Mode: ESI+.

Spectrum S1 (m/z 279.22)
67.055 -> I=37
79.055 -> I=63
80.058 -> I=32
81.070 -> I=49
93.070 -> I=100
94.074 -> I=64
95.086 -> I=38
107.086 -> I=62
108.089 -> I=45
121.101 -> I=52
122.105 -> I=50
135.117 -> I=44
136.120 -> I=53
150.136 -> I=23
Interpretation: Small ions: 79.055 C6H7+, 67.055 C5H7+. No confident formula. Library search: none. Elutes at 321 s.

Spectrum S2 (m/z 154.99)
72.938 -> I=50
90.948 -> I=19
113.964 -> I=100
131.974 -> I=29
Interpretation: Reads as inorganic or metal-containing ion. Estimated probability 0.80. Elutes at 307 s.

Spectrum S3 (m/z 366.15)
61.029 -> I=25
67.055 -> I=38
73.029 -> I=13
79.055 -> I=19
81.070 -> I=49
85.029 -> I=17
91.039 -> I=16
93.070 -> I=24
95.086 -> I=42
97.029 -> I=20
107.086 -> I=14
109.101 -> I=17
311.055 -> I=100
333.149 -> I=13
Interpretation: Small ions: 109.101 C8H13+, 107.086 C8H11+, 97.029 C5H5O2+, 95.086 C7H11+, 93.070 C7H9+, 91.039 C3H7O3+, 85.029 C4H5O2+, 81.070 C6H9+, 79.055 C6H7+, 73.029 C3H5O2+, 67.055 C5H7+, 61.029 C2H5O2+. No confident formula. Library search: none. Elutes at 314 s.

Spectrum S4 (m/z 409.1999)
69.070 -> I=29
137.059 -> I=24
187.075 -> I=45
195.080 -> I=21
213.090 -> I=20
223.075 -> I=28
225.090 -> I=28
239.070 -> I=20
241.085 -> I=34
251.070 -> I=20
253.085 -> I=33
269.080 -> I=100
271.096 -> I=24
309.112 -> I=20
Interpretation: Small ions: 69.070 C5H9+. No confident formula. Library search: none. Elutes at 318 s.

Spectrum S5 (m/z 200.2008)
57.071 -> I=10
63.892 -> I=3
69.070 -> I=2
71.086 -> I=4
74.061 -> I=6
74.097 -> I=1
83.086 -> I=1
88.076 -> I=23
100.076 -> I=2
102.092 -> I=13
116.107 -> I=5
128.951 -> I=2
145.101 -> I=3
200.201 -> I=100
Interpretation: Small ions: 116.107 C6H14NO+, 102.092 C5H12NO+, 100.076 C5H10NO+, 88.076 C4H10NO+, 83.086 C6H11+, 74.097 C4H12N+, 74.061 C3H8NO+, 71.086 C5H11+, 69.070 C5H9+. No confident formula. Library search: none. Elutes at 323 s.

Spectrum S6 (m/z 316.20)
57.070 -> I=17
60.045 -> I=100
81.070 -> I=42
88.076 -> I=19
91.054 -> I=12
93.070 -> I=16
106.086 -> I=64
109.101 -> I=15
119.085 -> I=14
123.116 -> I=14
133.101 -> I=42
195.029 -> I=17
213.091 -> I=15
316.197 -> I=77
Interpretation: Small ions: 133.101 C10H13+, 119.085 C9H11+, 109.101 C8H13+, 106.086 C4H12NO2+, 93.070 C7H9+, 91.054 C7H7+, 88.076 C4H10NO+, 81.070 C6H9+, 57.070 C4H9+. No confident formula. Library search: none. Elutes at 307 s.

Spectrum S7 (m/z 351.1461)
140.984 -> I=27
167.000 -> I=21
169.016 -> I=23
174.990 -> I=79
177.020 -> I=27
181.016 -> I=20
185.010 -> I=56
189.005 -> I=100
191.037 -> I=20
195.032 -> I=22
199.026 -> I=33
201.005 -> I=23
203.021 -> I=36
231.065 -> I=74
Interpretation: No confident formula. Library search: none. Elutes at 320 s.

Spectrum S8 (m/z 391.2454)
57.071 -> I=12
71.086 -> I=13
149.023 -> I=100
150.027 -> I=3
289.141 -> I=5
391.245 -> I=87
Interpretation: Small ions: 149.023 C8H5O3+, 71.086 C5H11+. Often a marker: 149.023 (phthalate); isomers are possible. No confident formula. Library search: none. Elutes at 326 s.

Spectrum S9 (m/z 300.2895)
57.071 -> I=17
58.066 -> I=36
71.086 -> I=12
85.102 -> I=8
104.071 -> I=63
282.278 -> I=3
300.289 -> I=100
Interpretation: Small ions: 104.071 C4H10NO2+, 85.102 C6H13+, 71.086 C5H11+. No confident formula. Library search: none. Elutes at 320 s.

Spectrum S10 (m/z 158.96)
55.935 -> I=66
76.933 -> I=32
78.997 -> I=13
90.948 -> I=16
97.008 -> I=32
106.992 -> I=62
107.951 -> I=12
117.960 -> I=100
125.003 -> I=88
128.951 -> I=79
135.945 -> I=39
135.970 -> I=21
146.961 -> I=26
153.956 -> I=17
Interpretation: Probably not a sample metabolite as such: calcium adduct ion, CaC4H2NO2Na+. Estimated probability 0.69. Elutes at 309 s.

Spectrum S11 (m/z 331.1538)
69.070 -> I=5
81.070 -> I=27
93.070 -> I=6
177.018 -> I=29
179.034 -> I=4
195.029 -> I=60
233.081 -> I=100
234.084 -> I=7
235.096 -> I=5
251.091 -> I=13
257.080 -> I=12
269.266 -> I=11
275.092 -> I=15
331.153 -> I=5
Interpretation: Small ions: 93.070 C7H9+, 81.070 C6H9+, 69.070 C5H9+. No confident formula. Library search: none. Elutes at 302 s.

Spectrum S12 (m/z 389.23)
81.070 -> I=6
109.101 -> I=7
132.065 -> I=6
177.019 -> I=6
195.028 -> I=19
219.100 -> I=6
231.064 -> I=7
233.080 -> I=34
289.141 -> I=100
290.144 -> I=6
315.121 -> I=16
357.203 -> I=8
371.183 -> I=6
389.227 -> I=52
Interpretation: Small ions: 132.065 C5H10NO3+, 109.101 C8H13+, 81.070 C6H9+. No confident formula. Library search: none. Elutes at 309 s.

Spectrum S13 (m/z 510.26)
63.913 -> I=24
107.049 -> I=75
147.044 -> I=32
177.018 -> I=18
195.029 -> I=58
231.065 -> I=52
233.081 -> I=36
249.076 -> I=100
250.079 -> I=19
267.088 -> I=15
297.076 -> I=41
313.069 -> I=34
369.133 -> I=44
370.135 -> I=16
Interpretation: Small ions: 107.049 C7H7O+. No confident formula. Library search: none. Elutes at 311 s.

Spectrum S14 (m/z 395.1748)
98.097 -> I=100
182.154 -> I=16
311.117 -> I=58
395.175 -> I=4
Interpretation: Small ions: 98.097 C6H12N+. No confident formula. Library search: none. Elutes at 309 s.

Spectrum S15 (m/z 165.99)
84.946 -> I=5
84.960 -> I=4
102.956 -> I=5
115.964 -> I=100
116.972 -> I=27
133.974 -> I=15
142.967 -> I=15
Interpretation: Reads as inorganic or metal-containing ion. Estimated probability 0.80. Elutes at 310 s.

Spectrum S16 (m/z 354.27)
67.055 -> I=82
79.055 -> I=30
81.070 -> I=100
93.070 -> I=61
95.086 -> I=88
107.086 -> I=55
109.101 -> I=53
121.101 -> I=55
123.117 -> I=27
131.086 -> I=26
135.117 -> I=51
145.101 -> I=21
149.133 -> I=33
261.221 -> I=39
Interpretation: Small ions: 149.133 C11H17+, 145.101 C11H13+, 135.117 C10H15+, 131.086 C10H11+, 123.117 C9H15+, 109.101 C8H13+, 107.086 C8H11+, 95.086 C7H11+, 93.070 C7H9+, 81.070 C6H9+, 79.055 C6H7+, 67.055 C5H7+. No confident formula. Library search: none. Elutes at 313 s.

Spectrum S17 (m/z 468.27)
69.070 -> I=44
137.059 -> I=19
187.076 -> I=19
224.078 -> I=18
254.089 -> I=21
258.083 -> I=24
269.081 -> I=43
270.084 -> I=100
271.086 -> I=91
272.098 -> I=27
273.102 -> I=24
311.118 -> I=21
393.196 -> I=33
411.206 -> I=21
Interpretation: Small ions: 69.070 C5H9+. No confident formula. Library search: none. Elutes at 319 s.

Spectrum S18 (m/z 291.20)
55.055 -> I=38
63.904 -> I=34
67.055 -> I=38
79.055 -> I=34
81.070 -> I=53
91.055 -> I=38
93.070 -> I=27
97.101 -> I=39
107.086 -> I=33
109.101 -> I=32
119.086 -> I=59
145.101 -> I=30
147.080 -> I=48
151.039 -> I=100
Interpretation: Small ions: 97.101 C7H13+, 91.055 C7H7+, 81.070 C6H9+, 79.055 C6H7+, 67.055 C5H7+. Often a marker: 91.055 (benzyl or tropylium); isomers are possible. No confident formula. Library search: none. Elutes at 326 s.

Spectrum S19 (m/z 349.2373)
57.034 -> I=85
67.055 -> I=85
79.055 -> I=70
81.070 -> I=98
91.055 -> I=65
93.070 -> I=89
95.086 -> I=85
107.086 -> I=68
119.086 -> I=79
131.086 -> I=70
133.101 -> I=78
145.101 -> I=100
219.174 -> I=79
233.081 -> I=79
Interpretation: Small ions: 145.101 C11H13+, 133.101 C10H13+, 131.086 C10H11+, 119.086 C9H11+, 107.086 C8H11+, 95.086 C7H11+, 93.070 C7H9+, 91.055 C7H7+, 81.070 C6H9+, 79.055 C6H7+. Often a marker: 91.055 (benzyl or tropylium); isomers are possible. No confident formula. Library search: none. Elutes at 305 s.

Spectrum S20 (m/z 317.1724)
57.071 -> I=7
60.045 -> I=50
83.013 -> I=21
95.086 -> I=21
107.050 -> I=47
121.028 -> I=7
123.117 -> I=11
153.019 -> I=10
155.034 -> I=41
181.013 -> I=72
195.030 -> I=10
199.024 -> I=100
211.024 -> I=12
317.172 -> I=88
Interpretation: Small ions: 155.034 C7H7O4+, 123.117 C9H15+, 107.050 C7H7O+, 95.086 C7H11+, 83.013 C4H3O2+. No confident formula. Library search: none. Elutes at 312 s.

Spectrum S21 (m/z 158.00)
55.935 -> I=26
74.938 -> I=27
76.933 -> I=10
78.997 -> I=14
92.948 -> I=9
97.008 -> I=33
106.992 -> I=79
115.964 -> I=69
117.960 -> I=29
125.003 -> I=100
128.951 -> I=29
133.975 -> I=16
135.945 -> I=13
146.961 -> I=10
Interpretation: Reads as inorganic or metal-containing ion. This scan alone may not settle the call. Estimated probability 0.78. Elutes at 309 s.

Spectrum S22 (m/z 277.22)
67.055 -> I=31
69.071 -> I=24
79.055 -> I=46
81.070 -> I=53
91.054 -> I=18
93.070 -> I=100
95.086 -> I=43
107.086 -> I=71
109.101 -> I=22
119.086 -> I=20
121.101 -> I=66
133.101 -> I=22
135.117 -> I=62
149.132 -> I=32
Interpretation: Small ions: 67.055 C5H7+. No confident formula. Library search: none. Elutes at 309 s.

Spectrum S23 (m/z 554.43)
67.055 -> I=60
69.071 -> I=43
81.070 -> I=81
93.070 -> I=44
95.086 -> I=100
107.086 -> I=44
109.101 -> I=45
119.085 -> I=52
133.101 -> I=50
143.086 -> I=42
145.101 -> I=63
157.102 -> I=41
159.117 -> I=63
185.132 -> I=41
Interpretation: Small ions: 159.117 C12H15+, 157.102 C12H13+, 145.101 C11H13+, 143.086 C11H11+, 133.101 C10H13+, 119.085 C9H11+, 109.101 C8H13+, 107.086 C8H11+, 95.086 C7H11+, 93.070 C7H9+, 81.070 C6H9+, 67.055 C5H7+. No confident formula. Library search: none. Elutes at 322 s.

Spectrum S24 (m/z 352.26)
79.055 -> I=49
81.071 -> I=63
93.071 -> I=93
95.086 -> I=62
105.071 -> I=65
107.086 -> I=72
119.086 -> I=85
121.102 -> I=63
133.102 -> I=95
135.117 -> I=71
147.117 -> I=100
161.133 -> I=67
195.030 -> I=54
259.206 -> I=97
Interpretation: Small ions: 161.133 C12H17+, 147.117 C11H15+, 135.117 C10H15+, 133.102 C10H13+, 119.086 C9H11+, 107.086 C8H11+, 105.071 C8H9+. No confident formula. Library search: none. Elutes at 298 s.

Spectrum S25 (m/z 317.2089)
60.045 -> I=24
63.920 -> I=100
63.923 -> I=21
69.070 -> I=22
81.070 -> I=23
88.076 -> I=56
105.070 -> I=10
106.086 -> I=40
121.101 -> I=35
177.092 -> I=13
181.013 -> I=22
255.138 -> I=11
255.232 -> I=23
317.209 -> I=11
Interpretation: Small ions: 106.086 C4H12NO2+, 105.070 C8H9+, 88.076 C4H10NO+, 81.070 C6H9+, 69.070 C5H9+, 60.045 C2H6NO+. No confident formula. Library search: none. Elutes at 317 s.

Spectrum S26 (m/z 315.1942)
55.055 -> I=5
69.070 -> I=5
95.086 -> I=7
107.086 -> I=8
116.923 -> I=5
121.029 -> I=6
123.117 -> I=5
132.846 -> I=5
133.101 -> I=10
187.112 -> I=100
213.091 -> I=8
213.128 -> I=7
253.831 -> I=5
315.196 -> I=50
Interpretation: Small ions: 133.101 C10H13+, 123.117 C9H15+, 107.086 C8H11+, 69.070 C5H9+. No confident formula. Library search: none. Elutes at 328 s.

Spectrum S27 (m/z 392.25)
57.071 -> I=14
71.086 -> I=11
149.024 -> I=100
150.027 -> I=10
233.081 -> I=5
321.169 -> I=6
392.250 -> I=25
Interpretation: Tentative composition C23H35O5+. What was isolated is the M+1 isotope of that ion. Estimated probability 0.67. Elutes at 299 s.

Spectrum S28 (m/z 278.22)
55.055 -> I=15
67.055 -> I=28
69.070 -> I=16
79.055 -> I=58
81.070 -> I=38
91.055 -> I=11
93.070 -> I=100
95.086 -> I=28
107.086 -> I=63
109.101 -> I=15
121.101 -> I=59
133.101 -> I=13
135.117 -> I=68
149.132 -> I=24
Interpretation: Tentative composition C18H29O2+. What was isolated is the M+1 isotope of that ion. Estimated probability 0.88. Elutes at 320 s.

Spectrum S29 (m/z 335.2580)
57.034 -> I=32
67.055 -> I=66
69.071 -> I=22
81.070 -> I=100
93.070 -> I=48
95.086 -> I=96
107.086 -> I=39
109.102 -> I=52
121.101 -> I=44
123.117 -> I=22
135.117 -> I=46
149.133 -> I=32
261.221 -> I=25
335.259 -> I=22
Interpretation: Small ions: 149.133 C11H17+, 135.117 C10H15+, 123.117 C9H15+, 109.102 C8H13+, 107.086 C8H11+, 95.086 C7H11+, 93.070 C7H9+, 81.070 C6H9+. No confident formula. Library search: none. Elutes at 315 s.

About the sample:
Organism or sample type: Euphorbiaceae
Instrument: Q-Exactive Plus
Preparation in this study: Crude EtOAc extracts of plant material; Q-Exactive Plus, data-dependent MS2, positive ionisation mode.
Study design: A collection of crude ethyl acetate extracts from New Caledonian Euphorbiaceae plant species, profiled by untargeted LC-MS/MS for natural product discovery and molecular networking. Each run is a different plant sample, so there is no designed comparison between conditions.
Material: plant crude extract
Method: Q-Exactive Plus, ddMS2, positive mode
Setting: New Caledonia
Extract: ethyl acetate
Study: New Caledonian Euphorbiaceae part1
